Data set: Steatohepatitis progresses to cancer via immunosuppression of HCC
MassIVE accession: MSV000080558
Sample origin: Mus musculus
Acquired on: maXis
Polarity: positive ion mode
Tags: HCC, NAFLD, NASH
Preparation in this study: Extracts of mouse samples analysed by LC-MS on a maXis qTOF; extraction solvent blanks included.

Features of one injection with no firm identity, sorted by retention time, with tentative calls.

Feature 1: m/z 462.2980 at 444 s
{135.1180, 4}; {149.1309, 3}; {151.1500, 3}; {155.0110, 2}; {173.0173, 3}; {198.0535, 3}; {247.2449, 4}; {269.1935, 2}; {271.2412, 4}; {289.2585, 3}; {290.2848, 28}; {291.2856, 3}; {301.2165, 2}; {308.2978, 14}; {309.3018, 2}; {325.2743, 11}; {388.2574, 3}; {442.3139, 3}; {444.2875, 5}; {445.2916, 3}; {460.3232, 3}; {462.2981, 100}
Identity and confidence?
Tentative composition C23H45NO6P+. Likely class: Glycerophospholipids. Confidence 0.58.
Assigned peaks: 155.0110 C3H8O5P+ | 198.0535 C5H13NO5P+ | 271.2412 C20H31+ | 290.2848 C20H36N+ | 301.2165 C20H29O2+ | 325.2743 C20H37O3+ | 444.2875 C23H43NO5P+ (H2O lost)

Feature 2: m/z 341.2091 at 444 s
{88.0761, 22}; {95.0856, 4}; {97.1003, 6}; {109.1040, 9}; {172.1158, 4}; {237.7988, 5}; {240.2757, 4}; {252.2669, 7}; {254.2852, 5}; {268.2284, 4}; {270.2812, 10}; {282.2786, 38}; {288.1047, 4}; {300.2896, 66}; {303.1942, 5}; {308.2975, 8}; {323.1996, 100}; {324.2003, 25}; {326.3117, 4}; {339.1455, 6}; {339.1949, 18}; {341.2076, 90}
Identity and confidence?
Neutral losses: H2O to 323.1996. Fragments with one fitting formula: 97.1003 C7H13+, 88.0761 C4H10NO+. No confident formula. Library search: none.

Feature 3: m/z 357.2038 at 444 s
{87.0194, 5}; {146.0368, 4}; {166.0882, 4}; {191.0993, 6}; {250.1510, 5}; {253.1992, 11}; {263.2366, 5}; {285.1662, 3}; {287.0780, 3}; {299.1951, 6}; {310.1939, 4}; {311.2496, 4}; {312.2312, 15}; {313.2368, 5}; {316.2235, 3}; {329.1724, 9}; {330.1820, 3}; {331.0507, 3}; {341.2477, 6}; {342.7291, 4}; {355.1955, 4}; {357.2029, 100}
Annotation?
Tentative composition C20H30NaO4+. This ion alone may not settle the call.

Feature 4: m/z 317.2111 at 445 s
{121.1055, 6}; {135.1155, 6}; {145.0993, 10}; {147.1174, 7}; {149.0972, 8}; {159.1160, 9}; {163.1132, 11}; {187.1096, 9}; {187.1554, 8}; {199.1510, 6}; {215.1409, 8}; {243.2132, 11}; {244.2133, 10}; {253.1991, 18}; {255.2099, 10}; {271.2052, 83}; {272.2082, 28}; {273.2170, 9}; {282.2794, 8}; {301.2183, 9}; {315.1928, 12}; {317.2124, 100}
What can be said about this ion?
The ion is C20H29O3+.

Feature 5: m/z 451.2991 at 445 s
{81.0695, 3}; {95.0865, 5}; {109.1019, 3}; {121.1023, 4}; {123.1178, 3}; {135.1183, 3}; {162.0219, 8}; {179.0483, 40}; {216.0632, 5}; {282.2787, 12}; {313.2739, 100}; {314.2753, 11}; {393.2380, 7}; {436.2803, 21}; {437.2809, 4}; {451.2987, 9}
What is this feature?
Tentative composition C25H43N2O3S+. A better scan would help confirm this. Confidence 0.80.
Chance of each structure for C25H42N2O3S [M+H]+: S-[(2E,6E,10E)-geranylgeranyl]-cysteinylglycine, CC(C)=CCCC(C)=CCCC(C)=CCCC(C)=CCSCC(N)C(=O)NCC(=O)O: 27% | something else: 73%
Assigned peaks: 95.0865 C7H11+ | 162.0219 C5H8NO3S+ | 282.2787 C18H36NO+ | 313.2739 C19H37O3+ | 451.2987 C25H43N2O3S+ precursor

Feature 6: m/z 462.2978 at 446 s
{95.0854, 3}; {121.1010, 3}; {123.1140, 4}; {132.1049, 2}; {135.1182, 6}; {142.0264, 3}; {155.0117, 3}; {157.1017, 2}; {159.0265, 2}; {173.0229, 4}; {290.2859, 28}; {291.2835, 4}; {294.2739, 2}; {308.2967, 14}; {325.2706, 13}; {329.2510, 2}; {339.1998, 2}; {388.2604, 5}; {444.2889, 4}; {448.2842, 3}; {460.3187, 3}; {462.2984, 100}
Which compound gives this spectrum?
Tentatively the lipid LPE O-18:3 (C23H44NO6P, [M+H]+). Confidence 0.65.
Assigned peaks: 95.0854 C7H11+ | 121.1010 C9H13+ | 142.0264 C2H9NO4P+ | 157.1017 C12H13+ | 290.2859 C20H36N+ | 308.2967 C20H38NO+ | 388.2604 C20H39NO4P+ (C3H6O2 lost) | 444.2889 C23H43NO5P+ (H2O lost) | 448.2842 C22H43NO6P+ (CH2 lost) | 462.2984 C23H45NO6P+ precursor

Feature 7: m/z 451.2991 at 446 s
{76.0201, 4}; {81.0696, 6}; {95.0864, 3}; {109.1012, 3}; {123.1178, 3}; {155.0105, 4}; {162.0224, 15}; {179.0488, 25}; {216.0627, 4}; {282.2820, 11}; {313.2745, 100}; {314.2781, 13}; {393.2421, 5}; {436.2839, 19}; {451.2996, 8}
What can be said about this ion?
Tentative composition C25H43N2O3S+. A better scan would help confirm this. Confidence 0.81.
Chance of each structure for C25H42N2O3S [M+H]+: S-[(2E,6E,10E)-geranylgeranyl]-cysteinylglycine, CC(C)=CCCC(C)=CCCC(C)=CCCC(C)=CCSCC(N)C(=O)NCC(=O)O: 27% | something else: 73%
Assigned peaks: 81.0696 C6H9+ | 162.0224 C5H8NO3S+ | 313.2745 C19H37O3+ | 451.2996 C25H43N2O3S+ precursor

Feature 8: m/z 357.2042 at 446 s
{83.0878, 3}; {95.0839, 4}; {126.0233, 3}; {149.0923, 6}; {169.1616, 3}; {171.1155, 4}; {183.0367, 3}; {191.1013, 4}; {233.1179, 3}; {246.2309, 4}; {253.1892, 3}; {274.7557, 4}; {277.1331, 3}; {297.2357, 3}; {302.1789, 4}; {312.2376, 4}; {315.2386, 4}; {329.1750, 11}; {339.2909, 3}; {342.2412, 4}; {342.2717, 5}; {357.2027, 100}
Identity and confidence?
Tentative composition C20H30NaO4+. This ion alone may not settle the call.

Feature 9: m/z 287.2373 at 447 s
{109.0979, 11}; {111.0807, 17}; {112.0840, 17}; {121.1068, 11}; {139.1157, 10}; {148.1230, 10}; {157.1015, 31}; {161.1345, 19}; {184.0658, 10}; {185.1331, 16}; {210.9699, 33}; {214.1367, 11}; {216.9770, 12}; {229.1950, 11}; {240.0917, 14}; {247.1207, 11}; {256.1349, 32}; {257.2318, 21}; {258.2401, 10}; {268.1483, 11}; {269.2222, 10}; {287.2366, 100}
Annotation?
Tentative composition C20H31O+. Much of the strong signal is not assigned to this ion.

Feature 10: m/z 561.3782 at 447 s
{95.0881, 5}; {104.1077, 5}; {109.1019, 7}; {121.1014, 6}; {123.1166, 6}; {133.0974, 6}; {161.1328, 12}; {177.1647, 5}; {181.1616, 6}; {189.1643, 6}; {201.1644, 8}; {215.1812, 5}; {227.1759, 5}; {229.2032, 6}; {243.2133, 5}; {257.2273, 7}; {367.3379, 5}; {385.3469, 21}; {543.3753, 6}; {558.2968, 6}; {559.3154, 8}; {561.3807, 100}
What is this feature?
Tentative composition C33H53O7+.

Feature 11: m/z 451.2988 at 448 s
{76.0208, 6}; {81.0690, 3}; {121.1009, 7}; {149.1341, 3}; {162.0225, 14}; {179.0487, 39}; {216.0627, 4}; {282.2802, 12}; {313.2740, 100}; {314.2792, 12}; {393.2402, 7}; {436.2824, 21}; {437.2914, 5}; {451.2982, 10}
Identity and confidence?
Tentative composition C25H43N2O3S+. A better scan would help confirm this. Confidence 0.81.
Chance of each structure for C25H42N2O3S [M+H]+: S-[(2E,6E,10E)-geranylgeranyl]-cysteinylglycine, CC(C)=CCCC(C)=CCCC(C)=CCCC(C)=CCSCC(N)C(=O)NCC(=O)O: 27% | something else: 73%
Assigned peaks: 76.0208 C2H6NS+ | 121.1009 C9H13+ | 162.0225 C5H8NO3S+ | 282.2802 C18H36NO+ | 313.2740 C19H37O3+ | 451.2982 C25H43N2O3S+ precursor

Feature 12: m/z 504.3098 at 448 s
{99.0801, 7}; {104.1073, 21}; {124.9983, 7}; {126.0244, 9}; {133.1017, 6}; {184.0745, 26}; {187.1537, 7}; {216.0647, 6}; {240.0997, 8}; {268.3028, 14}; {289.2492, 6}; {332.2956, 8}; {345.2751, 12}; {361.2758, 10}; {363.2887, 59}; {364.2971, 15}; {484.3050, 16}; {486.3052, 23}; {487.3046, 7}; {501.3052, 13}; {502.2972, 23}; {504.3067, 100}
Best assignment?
Tentative composition C25H47NO7P+. Likely class: Glycerophospholipids. Confidence 0.75.
Assigned peaks: 99.0801 C6H11O+ | 104.1073 C5H14NO+ | 133.1017 C10H13+ | 184.0745 C5H15NO4P+ | 216.0647 C12H10NO3+ | 240.0997 C8H19NO5P+ | 332.2956 C22H38NO+ | 361.2758 C23H37O3+ | 363.2887 C23H39O3+ | 364.2971 C19H43NO3P+ | 487.3046 C25H46NO6P+• | 504.3067 C25H47NO7P+ precursor

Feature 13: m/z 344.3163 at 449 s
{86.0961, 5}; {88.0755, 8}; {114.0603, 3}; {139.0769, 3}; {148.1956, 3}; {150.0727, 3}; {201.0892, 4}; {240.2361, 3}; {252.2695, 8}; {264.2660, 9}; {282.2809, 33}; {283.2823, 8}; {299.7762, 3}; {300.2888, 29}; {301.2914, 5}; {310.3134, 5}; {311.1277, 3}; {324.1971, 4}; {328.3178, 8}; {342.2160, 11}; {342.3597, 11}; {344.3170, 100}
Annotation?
Tentative composition C20H42NO3+. Confidence 0.88.
Chance of each structure for C20H41NO3 [M+H]+: N-[2-(2-hydroxyethoxy)ethyl]hexadecanamide, CCCCCCCCCCCCCCCC(=O)NCCOCCO: 15% | something else: 85%
Assigned peaks: 86.0961 C5H12N+ | 88.0755 C4H10NO+ | 252.2695 C17H34N+ (C3H8O3 lost) | 282.2809 C18H36NO+ (C2H6O2 lost) | 300.2888 C18H38NO2+ (C2H4O lost) | 344.3170 C20H42NO3+ precursor

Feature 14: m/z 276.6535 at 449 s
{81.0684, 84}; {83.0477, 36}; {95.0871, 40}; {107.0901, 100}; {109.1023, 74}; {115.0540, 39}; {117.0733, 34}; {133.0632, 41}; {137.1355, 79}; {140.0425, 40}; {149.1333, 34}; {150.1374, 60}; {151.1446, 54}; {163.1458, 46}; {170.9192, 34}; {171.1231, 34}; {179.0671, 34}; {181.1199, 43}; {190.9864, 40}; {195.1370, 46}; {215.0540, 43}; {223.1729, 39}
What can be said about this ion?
No confident formula. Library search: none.

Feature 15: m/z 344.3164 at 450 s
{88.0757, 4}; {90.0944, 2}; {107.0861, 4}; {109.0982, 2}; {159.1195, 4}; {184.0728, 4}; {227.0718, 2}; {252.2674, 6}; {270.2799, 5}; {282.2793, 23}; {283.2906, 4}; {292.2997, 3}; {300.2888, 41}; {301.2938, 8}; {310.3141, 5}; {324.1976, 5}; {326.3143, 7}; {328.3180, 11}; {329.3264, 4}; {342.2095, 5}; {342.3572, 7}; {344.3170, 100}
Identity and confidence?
Tentative composition C20H42NO3+. Confidence 0.86.
Assigned peaks: 88.0757 C4H10NO+ | 107.0861 C8H11+ | 252.2674 C17H34N+ (C3H8O3 lost) | 270.2799 C17H36NO+ (C3H6O2 lost) | 282.2793 C18H36NO+ (C2H6O2 lost) | 300.2888 C18H38NO2+ (C2H4O lost) | 344.3170 C20H42NO3+ precursor
